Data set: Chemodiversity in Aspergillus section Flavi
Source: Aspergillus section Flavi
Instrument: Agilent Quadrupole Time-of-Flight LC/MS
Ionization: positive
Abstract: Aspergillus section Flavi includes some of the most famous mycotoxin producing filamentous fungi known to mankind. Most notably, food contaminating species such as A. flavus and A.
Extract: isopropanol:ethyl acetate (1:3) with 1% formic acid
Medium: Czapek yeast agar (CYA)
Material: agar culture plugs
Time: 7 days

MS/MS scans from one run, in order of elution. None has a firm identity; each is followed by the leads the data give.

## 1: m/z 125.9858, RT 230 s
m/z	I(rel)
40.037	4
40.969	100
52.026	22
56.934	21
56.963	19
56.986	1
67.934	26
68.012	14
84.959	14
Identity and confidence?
Reads as inorganic or metal-containing ion.

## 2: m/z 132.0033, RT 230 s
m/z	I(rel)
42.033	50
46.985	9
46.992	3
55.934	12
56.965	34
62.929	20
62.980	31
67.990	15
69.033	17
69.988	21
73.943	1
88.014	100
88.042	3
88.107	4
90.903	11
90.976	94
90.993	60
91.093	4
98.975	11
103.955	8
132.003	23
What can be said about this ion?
Reads as inorganic or metal-containing ion. A better scan would help confirm this.

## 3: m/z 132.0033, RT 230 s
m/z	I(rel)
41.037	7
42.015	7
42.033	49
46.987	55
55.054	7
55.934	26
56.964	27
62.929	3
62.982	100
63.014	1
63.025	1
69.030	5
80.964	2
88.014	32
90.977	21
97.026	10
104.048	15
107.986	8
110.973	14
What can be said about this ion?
Reads as inorganic or metal-containing ion.

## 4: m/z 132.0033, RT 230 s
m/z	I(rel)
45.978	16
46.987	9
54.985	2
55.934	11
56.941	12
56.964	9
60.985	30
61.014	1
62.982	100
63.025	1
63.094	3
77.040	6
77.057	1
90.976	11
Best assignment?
Reads as inorganic or metal-containing ion.

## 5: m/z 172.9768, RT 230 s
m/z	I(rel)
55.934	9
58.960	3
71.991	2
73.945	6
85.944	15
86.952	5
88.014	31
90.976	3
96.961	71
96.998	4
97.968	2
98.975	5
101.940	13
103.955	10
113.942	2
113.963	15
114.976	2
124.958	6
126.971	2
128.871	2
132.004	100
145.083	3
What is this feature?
Reads as inorganic or metal-containing ion.

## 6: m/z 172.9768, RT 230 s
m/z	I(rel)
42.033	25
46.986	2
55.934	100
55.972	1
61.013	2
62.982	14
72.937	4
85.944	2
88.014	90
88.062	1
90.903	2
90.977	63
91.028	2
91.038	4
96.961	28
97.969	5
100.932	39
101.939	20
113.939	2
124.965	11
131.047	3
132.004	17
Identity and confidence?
Reads as inorganic or metal-containing ion.

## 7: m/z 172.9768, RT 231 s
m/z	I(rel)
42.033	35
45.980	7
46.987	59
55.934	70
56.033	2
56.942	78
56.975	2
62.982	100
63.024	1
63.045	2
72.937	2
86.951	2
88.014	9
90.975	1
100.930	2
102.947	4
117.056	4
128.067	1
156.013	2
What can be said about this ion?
Reads as inorganic or metal-containing ion.

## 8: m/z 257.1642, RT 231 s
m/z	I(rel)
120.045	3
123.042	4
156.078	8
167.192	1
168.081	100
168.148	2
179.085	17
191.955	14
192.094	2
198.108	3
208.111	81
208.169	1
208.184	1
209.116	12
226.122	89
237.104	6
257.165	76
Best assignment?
Precursor loses CH5N to 226.122. Ion C16H21N2O+, likely [M+H]+ of C16H20N2O; structure open. A better scan would help confirm this.
Chance of each structure for C16H20N2O [M+H]+: Fumigaclavine B, CC1CN(C)C2Cc3c[nH]c4cccc(c34)C2C1O, p=12%; Chanoclavine-I, CNC1Cc2c[nH]c3cccc(c23)C1C=C(C)CO, p=8%; 9,10-Dihydrolysergol, CN1CC(CO)CC2c3cccc4[nH]cc(c34)CC21, p=7%; Paliclavine, C=C(C)C(O)C1c2cccc3[nH]cc(c23)CC1NC, p=6%; not listed, p=67%

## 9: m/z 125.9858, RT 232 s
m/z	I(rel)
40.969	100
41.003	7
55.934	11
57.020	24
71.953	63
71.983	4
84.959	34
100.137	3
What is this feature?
Reads as inorganic or metal-containing ion. A better scan would help confirm this.

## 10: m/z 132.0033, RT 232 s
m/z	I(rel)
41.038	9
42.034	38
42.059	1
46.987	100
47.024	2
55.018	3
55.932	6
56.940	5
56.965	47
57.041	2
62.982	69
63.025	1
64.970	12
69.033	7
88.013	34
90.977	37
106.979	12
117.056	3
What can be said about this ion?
Reads as inorganic or metal-containing ion.

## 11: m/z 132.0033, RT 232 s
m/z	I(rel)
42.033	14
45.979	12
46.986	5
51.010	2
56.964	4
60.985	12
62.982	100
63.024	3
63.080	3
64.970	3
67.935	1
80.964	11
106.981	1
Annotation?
Reads as inorganic or metal-containing ion.

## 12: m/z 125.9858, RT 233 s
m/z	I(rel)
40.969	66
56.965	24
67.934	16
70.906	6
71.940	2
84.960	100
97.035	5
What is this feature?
Reads as inorganic or metal-containing ion.

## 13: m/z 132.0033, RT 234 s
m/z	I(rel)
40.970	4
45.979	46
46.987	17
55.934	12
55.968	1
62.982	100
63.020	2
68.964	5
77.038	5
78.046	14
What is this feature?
Reads as inorganic or metal-containing ion.

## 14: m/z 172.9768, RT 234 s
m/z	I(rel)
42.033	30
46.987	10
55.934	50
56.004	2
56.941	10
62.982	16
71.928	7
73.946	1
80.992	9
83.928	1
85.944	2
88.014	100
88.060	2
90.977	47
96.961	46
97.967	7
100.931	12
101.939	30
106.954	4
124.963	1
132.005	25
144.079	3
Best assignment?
Reads as inorganic or metal-containing ion.

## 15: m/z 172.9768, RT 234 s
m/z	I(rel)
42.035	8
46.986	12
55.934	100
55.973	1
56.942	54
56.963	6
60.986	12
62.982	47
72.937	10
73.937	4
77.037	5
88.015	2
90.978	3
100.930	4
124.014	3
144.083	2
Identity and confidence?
Reads as inorganic or metal-containing ion.

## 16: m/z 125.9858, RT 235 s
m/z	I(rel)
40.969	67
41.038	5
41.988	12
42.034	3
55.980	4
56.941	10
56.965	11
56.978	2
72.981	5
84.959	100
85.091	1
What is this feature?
Reads as inorganic or metal-containing ion.

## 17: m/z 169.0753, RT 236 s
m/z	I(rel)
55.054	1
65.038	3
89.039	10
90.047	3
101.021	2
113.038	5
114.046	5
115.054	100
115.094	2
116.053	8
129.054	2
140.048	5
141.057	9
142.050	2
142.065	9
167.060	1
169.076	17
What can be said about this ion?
Peaks explained: 142.065 C10H8N+, 115.054 C9H7+, 113.038 C9H5+, 89.039 C7H5+. [M+H]+ of C11H8N2; best candidate, uncertain: Norharman, c1ccc2c(c1)[nH]c1cnccc12. Likely class: Indoles and derivatives.
Chance of each structure for C11H8N2 [M+H]+: Norharman, c1ccc2c(c1)[nH]c1cnccc12, p=59%; 5-Carboline, c1ccc2c(c1)[nH]c1ccncc12, p=5%; not listed, p=36%

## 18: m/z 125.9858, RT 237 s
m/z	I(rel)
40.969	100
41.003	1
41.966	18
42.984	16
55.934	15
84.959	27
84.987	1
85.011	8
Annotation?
Reads as inorganic or metal-containing ion. A better scan would help confirm this.

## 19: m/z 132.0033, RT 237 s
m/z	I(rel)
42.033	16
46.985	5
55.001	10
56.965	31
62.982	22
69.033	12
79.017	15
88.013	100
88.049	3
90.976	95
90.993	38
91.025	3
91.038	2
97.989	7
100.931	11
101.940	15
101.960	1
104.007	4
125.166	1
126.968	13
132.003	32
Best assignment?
Reads as inorganic or metal-containing ion. A better scan would help confirm this.

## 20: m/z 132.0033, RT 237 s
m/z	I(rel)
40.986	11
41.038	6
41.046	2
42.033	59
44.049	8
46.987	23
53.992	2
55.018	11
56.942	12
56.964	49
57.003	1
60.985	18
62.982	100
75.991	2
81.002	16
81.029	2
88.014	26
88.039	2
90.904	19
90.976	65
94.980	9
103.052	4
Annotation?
Reads as inorganic or metal-containing ion.

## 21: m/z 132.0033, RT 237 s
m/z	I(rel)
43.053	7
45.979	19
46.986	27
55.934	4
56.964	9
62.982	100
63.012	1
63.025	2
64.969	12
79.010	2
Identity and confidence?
Reads as inorganic or metal-containing ion.

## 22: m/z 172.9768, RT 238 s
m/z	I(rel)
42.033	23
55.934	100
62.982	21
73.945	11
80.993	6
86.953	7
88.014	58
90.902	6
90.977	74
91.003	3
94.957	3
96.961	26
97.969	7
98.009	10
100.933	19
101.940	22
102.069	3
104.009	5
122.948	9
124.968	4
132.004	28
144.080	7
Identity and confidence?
Reads as inorganic or metal-containing ion.
